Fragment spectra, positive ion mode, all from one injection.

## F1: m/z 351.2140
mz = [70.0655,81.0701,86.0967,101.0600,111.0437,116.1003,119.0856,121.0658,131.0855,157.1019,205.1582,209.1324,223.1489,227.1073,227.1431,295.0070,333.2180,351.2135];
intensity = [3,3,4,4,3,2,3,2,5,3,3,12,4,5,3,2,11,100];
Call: Low-mass fragments fit 131.0855 C10H11+, 119.0856 C9H11+, 111.0437 C6H7O2+, 101.0600 C5H9O2+, 86.0967 C5H12N+, 81.0701 C6H9+, 70.0655 C4H8N+. No formula scored well. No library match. Retention time: 4.0 min.

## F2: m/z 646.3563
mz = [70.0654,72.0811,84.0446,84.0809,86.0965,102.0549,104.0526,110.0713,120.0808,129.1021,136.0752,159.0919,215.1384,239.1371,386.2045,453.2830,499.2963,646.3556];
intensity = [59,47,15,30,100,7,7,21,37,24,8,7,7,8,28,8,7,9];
annotation = ["C4H8N+","C4H10N+","C4H6NO+","C5H10N+","C5H12N+","C4H8NO2+","","C5H8N3+","C8H10N+","","C8H10NO+","C10H11N2+","C10H19N2O3+","C10H20N2NaO3+","","C24H38N4NaO3+","C32H39N2O3+","precursor"]
Call: Likely formula C34H49N5O6 ([M+Na]+, ion C34H49N5NaO6+). Class: Carboxylic acids and derivatives. Another ion of the same compound would help confirm this. (p = 0.85). Retention time: 4.0 min.

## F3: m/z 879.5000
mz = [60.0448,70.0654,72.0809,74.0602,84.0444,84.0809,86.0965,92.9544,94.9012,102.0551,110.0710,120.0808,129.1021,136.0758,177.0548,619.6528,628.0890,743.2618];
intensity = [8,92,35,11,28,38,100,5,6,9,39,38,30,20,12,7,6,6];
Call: Low-mass fragments fit 136.0758 C8H10NO+, 120.0808 C8H10N+, 110.0710 C5H8N3+, 102.0551 C4H8NO2+, 86.0965 C5H12N+, 84.0809 C5H10N+, 84.0444 C4H6NO+, 74.0602 C3H8NO+, 72.0809 C4H10N+, 70.0654 C4H8N+, 60.0448 C2H6NO+. No formula scored well. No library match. Retention time: 4.0 min.

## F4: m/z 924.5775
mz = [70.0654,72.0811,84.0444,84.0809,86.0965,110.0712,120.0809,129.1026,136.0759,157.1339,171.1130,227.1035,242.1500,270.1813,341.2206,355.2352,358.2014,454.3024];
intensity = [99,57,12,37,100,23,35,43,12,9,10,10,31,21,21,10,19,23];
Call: Low-mass fragments fit 171.1130 C8H15N2O2+, 157.1339 C8H17N2O+, 136.0759 C8H10NO+, 120.0809 C8H10N+, 110.0712 C5H8N3+, 86.0965 C5H12N+, 84.0809 C5H10N+, 84.0444 C4H6NO+, 72.0811 C4H10N+, 70.0654 C4H8N+. No formula scored well. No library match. Retention time: 4.0 min.

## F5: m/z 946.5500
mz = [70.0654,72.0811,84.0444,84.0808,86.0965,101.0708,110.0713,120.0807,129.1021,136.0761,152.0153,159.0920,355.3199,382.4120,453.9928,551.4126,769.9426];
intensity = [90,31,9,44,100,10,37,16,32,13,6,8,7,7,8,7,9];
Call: Low-mass fragments fit 159.0920 C10H11N2+, 136.0761 C8H10NO+, 120.0807 C8H10N+, 110.0713 C5H8N3+, 101.0708 C4H9N2O+, 86.0965 C5H12N+, 84.0808 C5H10N+, 84.0444 C4H6NO+, 72.0811 C4H10N+, 70.0654 C4H8N+. No formula scored well. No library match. Retention time: 4.0 min.

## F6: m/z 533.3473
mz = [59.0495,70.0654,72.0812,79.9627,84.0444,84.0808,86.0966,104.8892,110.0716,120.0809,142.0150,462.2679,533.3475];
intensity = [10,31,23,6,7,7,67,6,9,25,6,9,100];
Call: Low-mass fragments fit 120.0809 C8H10N+, 110.0716 C5H8N3+, 86.0966 C5H12N+, 84.0808 C5H10N+, 84.0444 C4H6NO+, 72.0812 C4H10N+, 70.0654 C4H8N+, 59.0495 C3H7O+. No formula scored well. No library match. Retention time: 4.1 min.

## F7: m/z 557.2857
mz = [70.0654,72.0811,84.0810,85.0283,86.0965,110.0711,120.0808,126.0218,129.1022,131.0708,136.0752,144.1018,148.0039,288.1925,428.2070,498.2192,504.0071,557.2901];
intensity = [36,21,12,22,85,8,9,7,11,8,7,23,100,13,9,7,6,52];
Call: Low-mass fragments fit 144.1018 C7H14NO2+, 131.0708 C6H11O3+, 120.0808 C8H10N+, 110.0711 C5H8N3+, 86.0965 C5H12N+, 85.0283 C4H5O2+, 84.0810 C5H10N+, 72.0811 C4H10N+, 70.0654 C4H8N+. No formula scored well. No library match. Retention time: 4.1 min.

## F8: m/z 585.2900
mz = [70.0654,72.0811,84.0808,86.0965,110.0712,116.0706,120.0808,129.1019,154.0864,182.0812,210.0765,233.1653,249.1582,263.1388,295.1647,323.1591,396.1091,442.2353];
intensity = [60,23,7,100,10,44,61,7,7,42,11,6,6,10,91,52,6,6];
annotation = ["C4H8N+","C4H10N+","C5H10N+","C5H12N+","C5H8N3+","C5H10NO2+","C8H10N+","","C8H12NO2+","C9H12NO3+","C10H12NO4+","C14H21N2O+","","C14H19N2O3+","C15H23N2O4+","C16H23N2O5+","C21H18NO7+",""]
Call: Likely formula C30H40N4O8 ([M+H]+, ion C30H41N4O8+). (p = 0.75). Retention time: 4.1 min.

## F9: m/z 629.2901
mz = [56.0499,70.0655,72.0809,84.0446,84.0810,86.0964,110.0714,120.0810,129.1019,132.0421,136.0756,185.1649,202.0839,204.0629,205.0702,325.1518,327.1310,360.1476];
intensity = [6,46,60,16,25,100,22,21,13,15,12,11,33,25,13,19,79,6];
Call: Low-mass fragments fit 136.0756 C8H10NO+, 120.0810 C8H10N+, 110.0714 C5H8N3+, 86.0964 C5H12N+, 84.0810 C5H10N+, 84.0446 C4H6NO+, 72.0809 C4H10N+, 70.0655 C4H8N+, 56.0499 C3H6N+. Candidate ion formulas, none certain: C29H45N2O13+ 0.10. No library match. Retention time: 4.1 min.

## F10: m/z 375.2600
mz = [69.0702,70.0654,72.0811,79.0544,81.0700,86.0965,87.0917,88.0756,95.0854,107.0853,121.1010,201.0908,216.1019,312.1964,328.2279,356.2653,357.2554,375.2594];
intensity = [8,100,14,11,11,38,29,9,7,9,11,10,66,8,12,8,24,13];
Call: Low-mass fragments fit 121.1010 C9H13+, 107.0853 C8H11+, 95.0854 C7H11+, 88.0756 C4H10NO+, 87.0917 C4H11N2+, 86.0965 C5H12N+, 81.0700 C6H9+, 79.0544 C6H7+, 72.0811 C4H10N+, 70.0654 C4H8N+, 69.0702 C5H9+. Candidate ion formulas, none certain: C17H35N4O5+ 0.15. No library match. Retention time: 4.1 min.

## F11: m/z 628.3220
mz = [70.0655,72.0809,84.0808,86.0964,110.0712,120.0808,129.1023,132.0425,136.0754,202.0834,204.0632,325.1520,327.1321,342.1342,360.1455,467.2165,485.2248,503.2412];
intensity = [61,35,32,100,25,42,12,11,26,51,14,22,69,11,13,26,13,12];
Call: Low-mass fragments fit 136.0754 C8H10NO+, 120.0808 C8H10N+, 110.0712 C5H8N3+, 86.0964 C5H12N+, 84.0808 C5H10N+, 72.0809 C4H10N+, 70.0655 C4H8N+. Candidate ion formulas, none certain: C33H46N3O9+ 0.09. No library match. Retention time: 4.1 min.

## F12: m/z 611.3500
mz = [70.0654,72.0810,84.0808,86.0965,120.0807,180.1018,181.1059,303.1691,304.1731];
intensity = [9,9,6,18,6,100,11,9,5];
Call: Low-mass fragments fit 120.0807 C8H10N+, 86.0965 C5H12N+, 84.0808 C5H10N+, 72.0810 C4H10N+, 70.0654 C4H8N+. No formula scored well. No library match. Retention time: 4.1 min.

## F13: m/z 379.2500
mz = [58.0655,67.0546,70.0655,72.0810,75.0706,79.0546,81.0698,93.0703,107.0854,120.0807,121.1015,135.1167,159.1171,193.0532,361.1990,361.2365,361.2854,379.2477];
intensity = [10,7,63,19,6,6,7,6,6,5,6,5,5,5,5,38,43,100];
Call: Low-mass fragments fit 159.1171 C12H15+, 135.1167 C10H15+, 121.1015 C9H13+, 120.0807 C8H10N+, 107.0854 C8H11+, 93.0703 C7H9+, 81.0698 C6H9+, 79.0546 C6H7+, 72.0810 C4H10N+, 70.0655 C4H8N+, 67.0546 C5H7+, 58.0655 C3H8N+. No formula scored well. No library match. Retention time: 4.2 min.

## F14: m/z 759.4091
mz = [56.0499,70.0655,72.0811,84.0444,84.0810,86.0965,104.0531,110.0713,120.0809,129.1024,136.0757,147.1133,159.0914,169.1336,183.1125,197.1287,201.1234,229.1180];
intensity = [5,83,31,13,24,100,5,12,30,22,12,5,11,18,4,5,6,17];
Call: Low-mass fragments fit 169.1336 C9H17N2O+, 159.0914 C10H11N2+, 136.0757 C8H10NO+, 120.0809 C8H10N+, 110.0713 C5H8N3+, 86.0965 C5H12N+, 84.0810 C5H10N+, 84.0444 C4H6NO+, 72.0811 C4H10N+, 70.0655 C4H8N+, 56.0499 C3H6N+. No formula scored well. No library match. Retention time: 4.2 min.

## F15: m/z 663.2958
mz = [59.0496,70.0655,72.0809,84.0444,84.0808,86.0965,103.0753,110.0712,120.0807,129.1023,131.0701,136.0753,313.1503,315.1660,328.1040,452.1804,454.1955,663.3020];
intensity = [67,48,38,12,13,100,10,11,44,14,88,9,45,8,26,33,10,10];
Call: Low-mass fragments fit 131.0701 C6H11O3+, 120.0807 C8H10N+, 110.0712 C5H8N3+, 103.0753 C5H11O2+, 86.0965 C5H12N+, 84.0808 C5H10N+, 84.0444 C4H6NO+, 72.0809 C4H10N+, 70.0655 C4H8N+, 59.0496 C3H7O+. Candidate ion formulas, none certain: C29H47N2O15+ 0.20. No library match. Retention time: 4.2 min.

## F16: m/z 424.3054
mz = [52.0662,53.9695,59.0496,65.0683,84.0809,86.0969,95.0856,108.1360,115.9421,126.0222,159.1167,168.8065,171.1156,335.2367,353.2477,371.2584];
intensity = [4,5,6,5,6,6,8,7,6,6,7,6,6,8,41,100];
annotation = ["","","C3H7O+","","","","C7H11+","","","","C12H15+","","","C24H31O+","C24H33O2+","C24H35O3+"]
Call: Likely formula C24H38O5 ([M+NH4]+, ion C24H42NO5+). Class: Steroids and steroid derivatives. (p = 0.87). Retention time: 4.2 min.
Ranked candidates for C24H38O5 [M+NH4]+: 3-alpha-7-beta-12-keto, CC(CCC(=O)O)C1CCC2C3C(O)CC4CC(O)CCC4(C)C3CC(=O)C12C: 34% | 7-Ketodeoxycholic acid, CC(CCC(=O)O)C1CCC2C3C(=O)CC4CC(O)CCC4(C)C3CC(O)C12C: 19% | 3beta,7alpha,12alpha-Trihydroxychol-5-en-24-oic Acid, CC(CCC(=O)O)C1CCC2C3C(O)C=C4CC(O)CCC4(C)C3CC(O)C12C: 8% | 3-Dehydrocholic acid, CC(CCC(=O)O)C1CCC2C3C(O)CC4CC(=O)CCC4(C)C3CC(O)C12C: 6% | CC(CCC(=O)O)C1CCC2C3C(O)CC4CC(O)C=CC4(C)C3CC(O)C12C: 4% | none of these: 29%

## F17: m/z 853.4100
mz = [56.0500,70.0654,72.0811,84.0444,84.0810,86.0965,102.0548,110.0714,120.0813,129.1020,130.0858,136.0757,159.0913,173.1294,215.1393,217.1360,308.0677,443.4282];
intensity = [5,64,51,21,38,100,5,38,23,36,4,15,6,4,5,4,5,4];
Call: Low-mass fragments fit 159.0913 C10H11N2+, 136.0757 C8H10NO+, 120.0813 C8H10N+, 110.0714 C5H8N3+, 86.0965 C5H12N+, 84.0810 C5H10N+, 84.0444 C4H6NO+, 72.0811 C4H10N+, 70.0654 C4H8N+, 56.0500 C3H6N+. No formula scored well. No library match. Retention time: 4.2 min.

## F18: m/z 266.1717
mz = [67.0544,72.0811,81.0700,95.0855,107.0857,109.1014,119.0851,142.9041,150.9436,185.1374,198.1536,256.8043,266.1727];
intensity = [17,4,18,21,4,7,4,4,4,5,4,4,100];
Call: Low-mass fragments fit 109.1014 C8H13+, 95.0855 C7H11+, 81.0700 C6H9+, 72.0811 C4H10N+, 67.0544 C5H7+. Candidate ion formulas, none certain: C11H28N3S2+ 0.09. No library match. Retention time: 4.2 min.

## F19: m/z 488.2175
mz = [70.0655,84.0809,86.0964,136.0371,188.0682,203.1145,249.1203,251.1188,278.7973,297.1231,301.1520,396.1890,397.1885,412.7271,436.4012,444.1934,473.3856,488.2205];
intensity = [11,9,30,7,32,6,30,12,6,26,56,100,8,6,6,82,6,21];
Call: Low-mass fragments fit 86.0964 C5H12N+, 84.0809 C5H10N+, 70.0655 C4H8N+. No formula scored well. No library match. Retention time: 4.2 min.

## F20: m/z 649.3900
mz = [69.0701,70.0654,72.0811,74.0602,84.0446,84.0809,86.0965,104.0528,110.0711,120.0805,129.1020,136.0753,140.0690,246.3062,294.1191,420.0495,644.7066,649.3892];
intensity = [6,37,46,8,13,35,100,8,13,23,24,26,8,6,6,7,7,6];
annotation = ["C5H9+","C4H8N+","C4H10N+","C3H8NO+","C4H6NO+","C5H10N+","C5H12N+","","C5H8N3+","C8H10N+","","C8H10NO+","C5H11NNaO2+","","","","","precursor"]
Call: Best ion formula, uncertain: C30H54N6NaO8+. Another ion of the same compound would help confirm this. (p = 0.83). Retention time: 4.3 min.

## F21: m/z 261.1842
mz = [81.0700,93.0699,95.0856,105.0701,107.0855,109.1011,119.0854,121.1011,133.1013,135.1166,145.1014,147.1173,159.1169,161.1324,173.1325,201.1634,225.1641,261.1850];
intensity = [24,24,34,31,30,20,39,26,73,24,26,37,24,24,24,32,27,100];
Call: Neutral losses: 2 H2O to 225.1641, C2H4O2 to 201.1634. Low-mass fragments fit 173.1325 C13H17+, 161.1324 C12H17+, 159.1169 C12H15+, 147.1173 C11H15+, 145.1014 C11H13+, 135.1166 C10H15+, 133.1013 C10H13+, 121.1011 C9H13+, 119.0854 C9H11+, 109.1011 C8H13+, 107.0855 C8H11+, 105.0701 C8H9+, 95.0856 C7H11+, 93.0699 C7H9+, 81.0700 C6H9+. No formula scored well. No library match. Retention time: 4.3 min.

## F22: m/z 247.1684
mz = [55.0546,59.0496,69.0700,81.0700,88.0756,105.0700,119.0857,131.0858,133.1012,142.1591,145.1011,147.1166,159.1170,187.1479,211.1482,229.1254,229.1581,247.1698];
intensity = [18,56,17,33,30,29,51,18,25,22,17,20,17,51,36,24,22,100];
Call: Neutral losses: H2O to 229.1581, 2 H2O to 211.1482, C2H4O2 to 187.1479. Low-mass fragments fit 159.1170 C12H15+, 147.1166 C11H15+, 145.1011 C11H13+, 142.1591 C9H20N+, 133.1012 C10H13+, 131.0858 C10H11+, 119.0857 C9H11+, 105.0700 C8H9+, 81.0700 C6H9+, 69.0700 C5H9+, 59.0496 C3H7O+, 55.0546 C4H7+. No formula scored well. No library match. Retention time: 4.3 min.

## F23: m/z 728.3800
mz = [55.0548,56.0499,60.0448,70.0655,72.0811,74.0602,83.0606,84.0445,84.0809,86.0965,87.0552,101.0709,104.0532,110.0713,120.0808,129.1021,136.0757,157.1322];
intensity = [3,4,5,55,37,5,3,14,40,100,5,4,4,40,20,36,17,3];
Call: Low-mass fragments fit 136.0757 C8H10NO+, 120.0808 C8H10N+, 110.0713 C5H8N3+, 86.0965 C5H12N+, 84.0809 C5H10N+, 84.0445 C4H6NO+, 72.0811 C4H10N+, 70.0655 C4H8N+. Candidate ion formulas, none certain: C31H58N3O16+ 0.18. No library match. Retention time: 4.3 min.

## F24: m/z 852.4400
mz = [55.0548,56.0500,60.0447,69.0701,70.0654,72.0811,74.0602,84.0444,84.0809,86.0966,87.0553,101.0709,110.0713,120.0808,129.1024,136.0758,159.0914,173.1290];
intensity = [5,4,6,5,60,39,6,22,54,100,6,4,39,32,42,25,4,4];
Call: Low-mass fragments fit 136.0758 C8H10NO+, 120.0808 C8H10N+, 110.0713 C5H8N3+, 87.0553 C3H7N2O+, 86.0966 C5H12N+, 84.0809 C5H10N+, 84.0444 C4H6NO+, 74.0602 C3H8NO+, 72.0811 C4H10N+, 70.0654 C4H8N+, 60.0447 C2H6NO+. No formula scored well. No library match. Retention time: 4.4 min.

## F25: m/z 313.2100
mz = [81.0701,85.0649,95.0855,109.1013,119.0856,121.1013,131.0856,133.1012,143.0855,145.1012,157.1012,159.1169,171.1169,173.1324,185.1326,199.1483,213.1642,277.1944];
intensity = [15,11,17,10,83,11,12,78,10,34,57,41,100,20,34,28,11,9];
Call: Low-mass fragments fit 109.1013 C8H13+, 95.0855 C7H11+, 85.0649 C5H9O+, 81.0701 C6H9+. No formula scored well. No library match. Retention time: 4.4 min.

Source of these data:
Organism: Mus musculus
Mass spectrometer: Q Exactive
Study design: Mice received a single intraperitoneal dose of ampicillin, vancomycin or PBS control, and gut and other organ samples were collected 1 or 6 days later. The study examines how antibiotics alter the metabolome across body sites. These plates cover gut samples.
This injection: material: caecum; method: reverse phase C18, positive ESI, Q Exactive; extract: methanol-water (1:1)
Dataset: ABX 3D Mouse Plates 1-16
